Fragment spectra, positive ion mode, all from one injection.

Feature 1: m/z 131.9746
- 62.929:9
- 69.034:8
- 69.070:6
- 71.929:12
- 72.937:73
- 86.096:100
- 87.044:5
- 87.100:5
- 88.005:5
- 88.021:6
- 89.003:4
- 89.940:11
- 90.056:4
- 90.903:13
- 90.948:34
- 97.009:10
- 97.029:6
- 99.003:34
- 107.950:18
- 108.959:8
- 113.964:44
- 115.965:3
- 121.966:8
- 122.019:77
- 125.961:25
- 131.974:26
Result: Probably not a sample metabolite as such: iron adduct ion, FeC2H6NO2+. Confidence 0.97. It comes off at 0.5 min.

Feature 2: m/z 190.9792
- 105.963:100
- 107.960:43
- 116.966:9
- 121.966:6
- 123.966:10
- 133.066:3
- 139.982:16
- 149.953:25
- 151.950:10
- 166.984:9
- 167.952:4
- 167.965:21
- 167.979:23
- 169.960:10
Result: Reads as inorganic or metal-containing ion. Confidence 0.80. It comes off at 9.0 min.

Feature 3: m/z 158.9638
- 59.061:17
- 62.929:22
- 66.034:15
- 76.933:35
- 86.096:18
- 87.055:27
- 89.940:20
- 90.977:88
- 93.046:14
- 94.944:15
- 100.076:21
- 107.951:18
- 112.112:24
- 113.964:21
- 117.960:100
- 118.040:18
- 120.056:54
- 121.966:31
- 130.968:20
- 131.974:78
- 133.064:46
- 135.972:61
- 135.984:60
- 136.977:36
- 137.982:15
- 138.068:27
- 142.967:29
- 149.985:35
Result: Losses from the precursor: CO to 130.968. No confident formula. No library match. It comes off at 7.8 min.

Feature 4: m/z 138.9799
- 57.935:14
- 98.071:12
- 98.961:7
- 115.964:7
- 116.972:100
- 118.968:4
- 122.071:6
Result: Reads as inorganic or metal-containing ion. Confidence 0.80. It comes off at 5.4 min.

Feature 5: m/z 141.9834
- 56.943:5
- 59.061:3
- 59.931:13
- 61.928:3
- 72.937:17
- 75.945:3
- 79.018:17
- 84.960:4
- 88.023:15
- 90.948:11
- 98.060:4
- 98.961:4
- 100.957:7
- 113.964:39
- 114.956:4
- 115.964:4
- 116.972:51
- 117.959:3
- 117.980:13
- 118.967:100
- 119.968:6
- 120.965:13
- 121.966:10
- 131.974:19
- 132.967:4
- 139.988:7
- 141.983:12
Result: Reads as inorganic or metal-containing ion. Confidence 0.80. It comes off at 5.1 min.

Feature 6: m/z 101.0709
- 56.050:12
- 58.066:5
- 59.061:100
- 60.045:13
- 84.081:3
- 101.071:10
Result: Likely formula C4H8N2O ([M+H]+, ion C4H9N2O+). Confidence 0.81. It comes off at 6.3 min.
Peak formulas, by exact mass: 56.050 C3H6N+ | 58.066 C3H8N+ | 59.061 C2H7N2+ | 60.045 C2H6NO+ | 101.071 C4H9N2O+ (precursor)

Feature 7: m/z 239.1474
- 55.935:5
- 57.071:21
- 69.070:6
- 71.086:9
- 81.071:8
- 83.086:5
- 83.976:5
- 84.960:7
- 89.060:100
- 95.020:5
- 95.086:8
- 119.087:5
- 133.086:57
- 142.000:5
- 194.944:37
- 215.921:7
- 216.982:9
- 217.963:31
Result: Tentatively pentaethylene glycol, OCCOCCOCCOCCOCCO (C10H22O6, [M+H]+). Class: Organooxygen compounds. Confidence 0.60. It comes off at 1.1 min.
Peak formulas, by exact mass: 57.071 C4H9+ | 69.070 C5H9+ | 71.086 C5H11+ | 81.071 C6H9+ | 83.086 C6H11+ | 89.060 C4H9O2+ | 95.086 C7H11+ | 119.087 C9H11+ | 133.086 C6H13O3+
Ranked candidates for C10H22O6 [M+H]+: pentaethylene glycol, OCCOCCOCCOCCOCCO: 60% | none of these: 40%

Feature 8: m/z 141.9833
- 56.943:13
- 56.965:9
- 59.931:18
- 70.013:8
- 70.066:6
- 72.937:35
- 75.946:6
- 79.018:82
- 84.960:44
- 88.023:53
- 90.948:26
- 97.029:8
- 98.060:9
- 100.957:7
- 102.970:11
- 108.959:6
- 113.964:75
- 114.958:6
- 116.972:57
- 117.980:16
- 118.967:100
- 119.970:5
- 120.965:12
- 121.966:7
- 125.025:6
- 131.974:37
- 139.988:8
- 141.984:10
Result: Reads as inorganic or metal-containing ion. Confidence 0.80. It comes off at 4.2 min.

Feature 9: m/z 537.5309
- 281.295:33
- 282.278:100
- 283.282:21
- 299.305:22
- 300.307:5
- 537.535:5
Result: Tentatively N-[2-(hexadecanoylamino)ethyl]hexadecanamide, CCCCCCCCCCCCCCCC(=O)NCCNC(=O)CCCCCCCCCCCCCCC or a related isomer (C34H68N2O2, [M+H]+). Class: Fatty Acyls. Confidence 0.68. It comes off at 5.5 min.
Peak formulas, by exact mass: 281.295 C18H37N2+ | 282.278 C18H36NO+ | 299.305 C18H39N2O+ | 537.535 C34H69N2O2+ (precursor)
Ranked candidates for C34H68N2O2 [M+H]+: N-[2-(hexadecanoylamino)ethyl]hexadecanamide, CCCCCCCCCCCCCCCC(=O)NCCNC(=O)CCCCCCCCCCCCCCC: 68% | none of these: 32%

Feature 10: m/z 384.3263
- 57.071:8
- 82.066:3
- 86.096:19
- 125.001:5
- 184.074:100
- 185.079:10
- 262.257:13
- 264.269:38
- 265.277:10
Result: Low-mass fragments fit 86.096 C5H12N+, 57.071 C4H9+. No confident formula. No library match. It comes off at 4.2 min.

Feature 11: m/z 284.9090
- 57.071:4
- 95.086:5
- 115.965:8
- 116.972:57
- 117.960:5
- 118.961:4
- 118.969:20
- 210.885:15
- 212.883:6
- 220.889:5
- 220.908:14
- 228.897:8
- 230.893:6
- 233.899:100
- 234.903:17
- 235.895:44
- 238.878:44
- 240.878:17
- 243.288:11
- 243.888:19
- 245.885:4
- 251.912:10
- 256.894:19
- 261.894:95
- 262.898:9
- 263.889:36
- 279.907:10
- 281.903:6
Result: Reads as inorganic or metal-containing ion. Confidence 0.80. It comes off at 4.8 min.

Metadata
Instrument: Q-Exactive
Run type: blank
Method: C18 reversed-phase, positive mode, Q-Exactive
Project: Mouse Blood Metabolites
Keywords: Mouse, Blood
